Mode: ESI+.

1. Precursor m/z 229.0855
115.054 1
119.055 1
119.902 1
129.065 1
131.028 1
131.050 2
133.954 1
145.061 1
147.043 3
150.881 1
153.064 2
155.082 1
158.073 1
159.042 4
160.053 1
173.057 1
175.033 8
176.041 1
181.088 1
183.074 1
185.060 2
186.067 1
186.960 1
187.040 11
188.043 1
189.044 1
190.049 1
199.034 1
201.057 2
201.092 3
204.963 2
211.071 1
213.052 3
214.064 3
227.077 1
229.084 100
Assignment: Ion C14H13O3+, likely [M+H]+ of C14H12O3; structure open. A better scan would help confirm this. (p = 0.80). RT 3.2 min.
Peak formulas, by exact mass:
m/z 201.092 C13H13O2+ (loss of CO)
m/z 187.040 C11H7O3+ (loss of C3H6)
m/z 185.060 C12H9O2+ (loss of C2H4O)
m/z 159.042 C10H7O2+ (loss of C4H6O)
m/z 147.043 C9H7O2+ (loss of C5H6O)
m/z 131.050 C9H7O+ (loss of C5H6O2)
m/z 115.054 C9H7+
Possible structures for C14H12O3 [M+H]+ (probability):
Seselin, CC1(C)C=Cc2c(ccc3ccc(=O)oc23)O1, p=8%
angenomalin, C=C(C)C1Cc2c(ccc3ccc(=O)oc23)O1, p=7%
not listed, p=85%

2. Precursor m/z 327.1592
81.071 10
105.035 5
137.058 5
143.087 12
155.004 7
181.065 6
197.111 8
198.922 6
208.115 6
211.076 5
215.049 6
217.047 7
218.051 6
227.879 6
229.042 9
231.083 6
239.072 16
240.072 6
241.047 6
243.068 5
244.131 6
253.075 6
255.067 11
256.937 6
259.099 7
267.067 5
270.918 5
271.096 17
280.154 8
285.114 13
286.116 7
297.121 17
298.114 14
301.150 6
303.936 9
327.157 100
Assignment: Ion C20H23O4+, likely [M+H]+ of C20H22O4; structure open. RT 3.8 min.

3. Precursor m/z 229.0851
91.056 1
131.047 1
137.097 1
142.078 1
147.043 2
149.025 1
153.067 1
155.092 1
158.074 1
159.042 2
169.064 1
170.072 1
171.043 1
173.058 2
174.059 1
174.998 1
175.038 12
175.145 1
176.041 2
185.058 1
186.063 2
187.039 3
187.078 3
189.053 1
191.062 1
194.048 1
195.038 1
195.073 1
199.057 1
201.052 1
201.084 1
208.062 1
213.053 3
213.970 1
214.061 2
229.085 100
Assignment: Ion C14H13O3+, likely [M+H]+ of C14H12O3; structure open. A better scan would help confirm this. (p = 0.80). RT 3.7 min.
Peak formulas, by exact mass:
m/z 229.085 C14H13O3+ precursor
m/z 213.053 C13H9O3+ (loss of CH4)
m/z 189.053 C11H9O3+ (loss of C3H4)
m/z 187.039 C11H7O3+ (loss of C3H6)
m/z 175.038 C10H7O3+ (loss of C4H6)
m/z 171.043 C11H7O2+ (loss of C3H6O)
m/z 169.064 C12H9O+ (loss of C2H4O2)
m/z 147.043 C9H7O2+ (loss of C5H6O)
Possible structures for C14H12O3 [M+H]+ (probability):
Seselin, CC1(C)C=Cc2c(ccc3ccc(=O)oc23)O1, p=8%
angenomalin, C=C(C)C1Cc2c(ccc3ccc(=O)oc23)O1, p=7%
not listed, p=85%

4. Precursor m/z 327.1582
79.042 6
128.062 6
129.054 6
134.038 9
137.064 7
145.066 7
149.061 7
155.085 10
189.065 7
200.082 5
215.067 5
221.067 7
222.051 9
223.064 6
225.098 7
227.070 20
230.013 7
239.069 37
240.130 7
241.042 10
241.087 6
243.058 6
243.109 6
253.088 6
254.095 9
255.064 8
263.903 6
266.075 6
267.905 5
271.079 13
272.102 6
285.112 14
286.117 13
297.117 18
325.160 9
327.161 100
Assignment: Ion formula C20H23O4+; adduct and structure open. RT 3.3 min.

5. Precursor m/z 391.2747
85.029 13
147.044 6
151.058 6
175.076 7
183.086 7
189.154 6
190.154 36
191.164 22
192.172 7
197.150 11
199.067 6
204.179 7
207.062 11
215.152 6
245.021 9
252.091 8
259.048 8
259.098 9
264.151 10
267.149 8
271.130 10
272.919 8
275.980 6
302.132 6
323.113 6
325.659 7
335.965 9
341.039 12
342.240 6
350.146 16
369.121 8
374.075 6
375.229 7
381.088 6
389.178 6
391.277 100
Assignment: Ion formula probably C26H35N2O+. A better scan would help confirm this. Some main peaks are unassigned, so the spectrum may be mixed. RT 3.5 min.

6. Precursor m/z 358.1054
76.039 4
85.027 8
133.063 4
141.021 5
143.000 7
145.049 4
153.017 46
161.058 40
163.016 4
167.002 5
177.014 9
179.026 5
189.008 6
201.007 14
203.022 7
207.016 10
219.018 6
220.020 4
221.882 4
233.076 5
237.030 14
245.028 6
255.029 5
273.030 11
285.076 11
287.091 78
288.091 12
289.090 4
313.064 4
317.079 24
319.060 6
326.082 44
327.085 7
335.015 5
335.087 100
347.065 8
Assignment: Likely metal adduct ion. (p = 0.55). RT 3.5 min.

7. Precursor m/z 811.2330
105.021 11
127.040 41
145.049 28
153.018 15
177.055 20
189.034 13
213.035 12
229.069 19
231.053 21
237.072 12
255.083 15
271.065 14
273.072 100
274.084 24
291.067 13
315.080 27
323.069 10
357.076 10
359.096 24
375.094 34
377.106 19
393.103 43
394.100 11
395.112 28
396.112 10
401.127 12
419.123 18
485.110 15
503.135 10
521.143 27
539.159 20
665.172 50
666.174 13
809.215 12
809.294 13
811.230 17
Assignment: Ion C36H43O21+, likely [M+H]+ of C36H42O21; structure open. (p = 0.80). RT 3.4 min.
Peak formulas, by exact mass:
m/z 811.230 C36H43O21+ precursor
m/z 665.172 C30H33O17+
m/z 539.159 C21H31O16+
m/z 521.143 C28H25O10+
m/z 503.135 C21H27O14+
m/z 401.127 C14H25O13+
m/z 395.112 C22H19O7+
m/z 393.103 C15H21O12+
m/z 377.106 C15H21O11+
m/z 375.094 C15H19O11+
m/z 359.096 C15H19O10+
m/z 357.076 C22H13O5+
m/z 291.067 C18H11O4+
m/z 271.065 C8H15O10+
m/z 229.069 C10H13O6+
m/z 177.055 C10H9O3+
m/z 153.018 C7H5O4+
m/z 145.049 C6H9O4+
m/z 127.040 C6H7O3+

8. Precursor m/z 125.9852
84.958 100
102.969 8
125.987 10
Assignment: Likely calcium adduct ion: CaC3H4NO2+. A better scan would help confirm this. (p = 0.70). RT 3.6 min.

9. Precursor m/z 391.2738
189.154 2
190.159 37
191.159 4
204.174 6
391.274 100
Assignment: Ion formula probably C26H35N2O+. (p = 0.71). RT 3.5 min.
Peak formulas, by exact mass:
m/z 391.274 C26H35N2O+ precursor
m/z 204.174 C14H22N+
m/z 190.159 C13H20N+

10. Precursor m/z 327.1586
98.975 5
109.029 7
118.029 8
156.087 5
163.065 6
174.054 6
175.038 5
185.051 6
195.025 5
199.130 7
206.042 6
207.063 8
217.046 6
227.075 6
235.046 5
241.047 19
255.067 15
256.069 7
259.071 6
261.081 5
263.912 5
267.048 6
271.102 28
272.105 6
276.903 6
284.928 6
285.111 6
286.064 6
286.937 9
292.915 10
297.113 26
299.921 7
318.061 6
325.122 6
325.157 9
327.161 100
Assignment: Ion formula probably C20H23O4+. RT 3.3 min.

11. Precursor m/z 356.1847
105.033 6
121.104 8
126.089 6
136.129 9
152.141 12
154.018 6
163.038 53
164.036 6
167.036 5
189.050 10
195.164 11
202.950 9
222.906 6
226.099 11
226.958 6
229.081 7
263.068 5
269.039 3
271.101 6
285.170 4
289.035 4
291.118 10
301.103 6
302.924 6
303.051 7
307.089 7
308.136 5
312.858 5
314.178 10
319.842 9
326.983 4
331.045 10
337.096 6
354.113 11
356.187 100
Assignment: Ion formula probably C21H26NO4+. RT 3.8 min.

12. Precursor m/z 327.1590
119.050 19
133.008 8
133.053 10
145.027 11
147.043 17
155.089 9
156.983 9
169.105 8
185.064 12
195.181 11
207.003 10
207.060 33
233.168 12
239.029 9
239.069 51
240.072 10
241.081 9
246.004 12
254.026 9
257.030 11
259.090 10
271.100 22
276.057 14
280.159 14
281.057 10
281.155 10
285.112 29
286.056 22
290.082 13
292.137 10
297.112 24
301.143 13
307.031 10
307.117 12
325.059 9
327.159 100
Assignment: Ion C20H23O4+, likely [M+H]+ of C20H22O4; structure open. RT 3.3 min.

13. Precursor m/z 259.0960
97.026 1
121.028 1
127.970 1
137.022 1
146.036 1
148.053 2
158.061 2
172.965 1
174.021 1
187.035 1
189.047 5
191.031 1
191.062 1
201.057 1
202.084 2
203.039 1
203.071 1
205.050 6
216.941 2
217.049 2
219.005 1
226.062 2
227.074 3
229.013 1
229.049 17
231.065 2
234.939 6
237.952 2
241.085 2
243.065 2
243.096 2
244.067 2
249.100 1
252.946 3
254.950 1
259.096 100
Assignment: Ion C15H15O4+, likely [M+H]+ of C15H14O4; structure open. (p = 0.74). RT 3.3 min.
Peak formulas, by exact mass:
m/z 259.096 C15H15O4+ precursor
m/z 243.065 C14H11O4+ (loss of CH4)
m/z 241.085 C15H13O3+ (loss of H2O)
m/z 231.065 C13H11O4+ (loss of C2H4)
m/z 229.049 C13H9O4+ (loss of C2H6)
m/z 217.049 C12H9O4+ (loss of C3H6)
m/z 205.050 C11H9O4+ (loss of C4H6)
m/z 203.071 C12H11O3+ (loss of C3H4O)
m/z 137.022 C7H5O3+
m/z 121.028 C7H5O2+

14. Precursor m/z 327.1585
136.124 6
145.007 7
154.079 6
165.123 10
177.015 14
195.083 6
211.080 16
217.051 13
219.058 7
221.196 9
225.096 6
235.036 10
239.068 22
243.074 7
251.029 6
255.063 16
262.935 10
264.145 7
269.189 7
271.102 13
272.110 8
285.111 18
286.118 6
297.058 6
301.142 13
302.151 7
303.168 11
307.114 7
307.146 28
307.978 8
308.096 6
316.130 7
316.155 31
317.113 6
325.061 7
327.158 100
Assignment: Ion formula probably C20H23O4+. RT 3.4 min.

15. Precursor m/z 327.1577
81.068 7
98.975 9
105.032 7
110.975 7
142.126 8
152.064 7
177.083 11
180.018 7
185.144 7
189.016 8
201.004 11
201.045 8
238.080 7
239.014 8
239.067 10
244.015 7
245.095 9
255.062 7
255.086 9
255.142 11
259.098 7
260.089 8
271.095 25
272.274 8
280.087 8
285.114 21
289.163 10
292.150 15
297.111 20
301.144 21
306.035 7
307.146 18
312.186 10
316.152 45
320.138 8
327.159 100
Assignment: Ion formula probably C20H23O4+. A better scan would help confirm this. RT 3.4 min.

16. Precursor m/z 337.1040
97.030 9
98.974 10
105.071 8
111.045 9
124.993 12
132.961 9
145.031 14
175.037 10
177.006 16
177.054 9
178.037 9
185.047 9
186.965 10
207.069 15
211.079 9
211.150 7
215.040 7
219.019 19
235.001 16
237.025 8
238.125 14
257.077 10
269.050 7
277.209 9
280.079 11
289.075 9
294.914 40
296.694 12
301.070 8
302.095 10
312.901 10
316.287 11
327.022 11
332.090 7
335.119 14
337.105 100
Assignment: Ion formula probably C20H17O5+. A better scan would help confirm this. Some main peaks are unassigned, so the spectrum may be mixed. RT 3.2 min.

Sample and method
Source: Citrus sinensis
Instrument: maXis 4G
Preparation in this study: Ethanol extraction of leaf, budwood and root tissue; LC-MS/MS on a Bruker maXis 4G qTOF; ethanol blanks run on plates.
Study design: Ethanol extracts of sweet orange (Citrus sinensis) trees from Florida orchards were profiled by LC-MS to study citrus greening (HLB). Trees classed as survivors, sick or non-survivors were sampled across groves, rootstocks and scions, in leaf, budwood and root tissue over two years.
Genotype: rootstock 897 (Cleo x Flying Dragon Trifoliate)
Disease rating: 4.5
Setting: orchard grove
Strain: Ruby Red scion
Health: Sick
Extract: ethanol
Material: Leaf
Dataset: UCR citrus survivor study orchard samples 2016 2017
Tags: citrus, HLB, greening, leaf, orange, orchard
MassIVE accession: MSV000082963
